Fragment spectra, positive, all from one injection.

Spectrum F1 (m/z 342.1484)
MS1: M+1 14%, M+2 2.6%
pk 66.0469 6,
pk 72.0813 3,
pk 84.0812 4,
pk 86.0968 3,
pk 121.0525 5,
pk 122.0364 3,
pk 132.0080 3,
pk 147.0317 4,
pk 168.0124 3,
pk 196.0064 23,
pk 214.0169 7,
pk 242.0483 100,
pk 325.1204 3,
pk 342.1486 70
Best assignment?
Likely CCS(=O)(=O)c1cc(C(=O)NCC2CCCN2)c(OC)cc1N (C15H23N3O4S, [M+H]+). Estimated probability 0.80. Retention 1.5 min. CE 57.
Fragment ions: 342.1486 = C15H24N3O4S+ precursor; 242.0483 = C10H12NO4S+ (piece *C(=O)c1cc(S(=O)(=O)CC)c(N)cc1OC); 214.0169 = C8H8NO4S+ (C7H16N2 lost); 196.0064 = C8H6NO3S+ (C7H18N2O lost); 84.0812 = C5H10N+ (piece *CC1CCCN1)
Candidates for C15H23N3O4S [M+H]+, with the chance of each: CCS(=O)(=O)c1cc(C(=O)NCC2CCCN2)c(OC)cc1N, p=0.80; not listed, p=0.20

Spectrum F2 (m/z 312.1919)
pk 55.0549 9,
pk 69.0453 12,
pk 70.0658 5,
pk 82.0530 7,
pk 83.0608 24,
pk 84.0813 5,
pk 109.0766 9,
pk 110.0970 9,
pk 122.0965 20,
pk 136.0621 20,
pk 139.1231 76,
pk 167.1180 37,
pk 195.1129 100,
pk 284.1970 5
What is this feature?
Candidate ion formulas, none certain: C15H26N3O4+, score 0.60. Top candidate: [M+H]+ of C15H25N3O4. Assuming C15H26N3O4+: assigned ions: 284.1970 C14H26N3O3+, 195.1129 C10H15N2O2+, 167.1180 C9H15N2O+, 139.1231 C8H15N2+, 122.0965 C8H12N+, 110.0970 C7H12N+, 109.0766 C6H9N2+, 84.0813 C5H10N+, 83.0608 C4H7N2+, 70.0658 C4H8N+, 69.0453 C3H5N2+, 55.0549 C4H7+. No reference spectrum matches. Retention 1.8 min. CE 57.

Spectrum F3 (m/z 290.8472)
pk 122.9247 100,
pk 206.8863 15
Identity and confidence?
Likely inorganic or metal-containing ion. Estimated probability 0.65. Retention 2.3 min. CE 57.

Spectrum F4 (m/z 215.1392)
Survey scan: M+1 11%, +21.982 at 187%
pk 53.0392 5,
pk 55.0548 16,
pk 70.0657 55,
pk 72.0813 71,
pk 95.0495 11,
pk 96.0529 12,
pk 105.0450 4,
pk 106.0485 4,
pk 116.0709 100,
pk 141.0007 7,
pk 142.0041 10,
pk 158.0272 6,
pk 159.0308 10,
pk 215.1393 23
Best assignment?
[M+H]+ of C10H18N2O3; a weak lead is Valylproline, CC(C)C(N)C(=O)N1CCCC1C(=O)O or something close to it. Estimated probability 0.63. Retention 2.4 min. CE 57.
Fragment ions: 215.1393 = C10H19N2O3+ precursor; 116.0709 = C5H10NO2+ (C5H9NO lost); 95.0495 = C6H7O+ (C4H12N2O2 lost); 72.0813 = C4H10N+ (C6H9NO3 lost); 70.0657 = C4H8N+ (C6H11NO3 lost); 55.0548 = C4H7+ (C6H12N2O3 lost); 53.0392 = C4H5+ (C6H14N2O3 lost)
Candidates for C10H18N2O3 [M+H]+, with the chance of each: Valylproline, CC(C)C(N)C(=O)N1CCCC1C(=O)O, p=0.63; not listed, p=0.37

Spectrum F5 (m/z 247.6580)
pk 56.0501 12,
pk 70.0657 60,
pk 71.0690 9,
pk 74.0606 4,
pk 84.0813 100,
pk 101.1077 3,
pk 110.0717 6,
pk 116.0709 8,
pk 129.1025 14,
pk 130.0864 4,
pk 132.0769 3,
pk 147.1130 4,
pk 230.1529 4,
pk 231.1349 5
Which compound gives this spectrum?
No confident formula. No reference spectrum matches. The spectrum may be mixed. Retention 3.0 min. CE 57.

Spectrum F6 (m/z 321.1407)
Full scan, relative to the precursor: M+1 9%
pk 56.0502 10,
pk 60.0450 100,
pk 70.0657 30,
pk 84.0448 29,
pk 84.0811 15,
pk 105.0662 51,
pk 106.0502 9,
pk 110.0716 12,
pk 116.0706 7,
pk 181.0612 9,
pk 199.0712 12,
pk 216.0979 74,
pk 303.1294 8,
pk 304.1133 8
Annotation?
[M+H]+ of C11H20N4O7; a weak lead is Ser-Gln-Ser, NC(=O)CCC(NC(=O)C(N)CO)C(=O)NC(CO)C(=O)O or something close to it. Likely class: Polypeptides. Estimated probability 0.52. Retention 3.0 min. CE 57.
Fragment ions: 216.0979 = C8H14N3O4+ (C3H7NO3 lost); 199.0712 = C8H11N2O4+ (C3H10N2O3 lost); 181.0612 = C8H9N2O3+ (C3H12N2O4 lost); 116.0706 = C5H10NO2+; 110.0716 = C5H8N3+; 106.0502 = C3H8NO3+; 105.0662 = C3H9N2O2+; 84.0811 = C5H10N+; 84.0448 = C4H6NO+; 70.0657 = C4H8N+; 60.0450 = C2H6NO+; 56.0502 = C3H6N+
Candidates for C11H20N4O7 [M+H]+, with the chance of each: Ser-Gln-Ser, NC(=O)CCC(NC(=O)C(N)CO)C(=O)NC(CO)C(=O)O, p=0.41; not listed, p=0.59

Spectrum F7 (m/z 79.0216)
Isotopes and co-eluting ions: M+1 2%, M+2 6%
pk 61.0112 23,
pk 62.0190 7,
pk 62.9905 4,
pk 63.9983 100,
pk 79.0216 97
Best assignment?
[M+H]+ of C2H6OS: Dimethyl sulfoxide, C[S+](C)[O-]. Estimated probability 0.90. Retention 3.2 min. CE 57.
Fragment ions: 79.0216 = C2H7OS+ precursor; 62.9905 = CH3OS+ (CH4 lost); 61.0112 = C2H5S+ (H2O lost)
Candidates for C2H6OS [M+H]+, with the chance of each: Dimethyl sulfoxide, C[S+](C)[O-], p=0.90; not listed, p=0.10

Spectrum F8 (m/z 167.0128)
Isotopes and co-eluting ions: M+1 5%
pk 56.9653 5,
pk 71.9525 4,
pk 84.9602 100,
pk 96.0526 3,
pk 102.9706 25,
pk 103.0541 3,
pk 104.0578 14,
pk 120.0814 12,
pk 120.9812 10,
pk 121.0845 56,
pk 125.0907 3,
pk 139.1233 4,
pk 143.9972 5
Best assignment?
Likely inorganic or metal-containing ion. This scan alone may not settle the call. Estimated probability 0.78. Retention 3.3 min. CE 57.

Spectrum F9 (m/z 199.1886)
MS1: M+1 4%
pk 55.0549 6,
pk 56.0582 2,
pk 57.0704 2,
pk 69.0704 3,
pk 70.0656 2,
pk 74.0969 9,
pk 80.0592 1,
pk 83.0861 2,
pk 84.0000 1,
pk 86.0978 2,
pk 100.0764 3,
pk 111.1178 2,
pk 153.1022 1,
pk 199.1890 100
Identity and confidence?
Likely Azacyclotridecan-2-one, O=C1CCCCCCCCCCCN1 (C12H23NO, [M+H]+). The selected precursor is its M+1 isotope peak. Estimated probability 0.72. Retention 3.8 min. CE 57.

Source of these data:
Instrument: Thermo Q Exactive HF hybrid Orbitrap
Sample metadata: material: bacterial growth medium; dose: 20 µM; treatment: Amisulpride; run type: medium control; medium: Brain Heart Infusion
Title: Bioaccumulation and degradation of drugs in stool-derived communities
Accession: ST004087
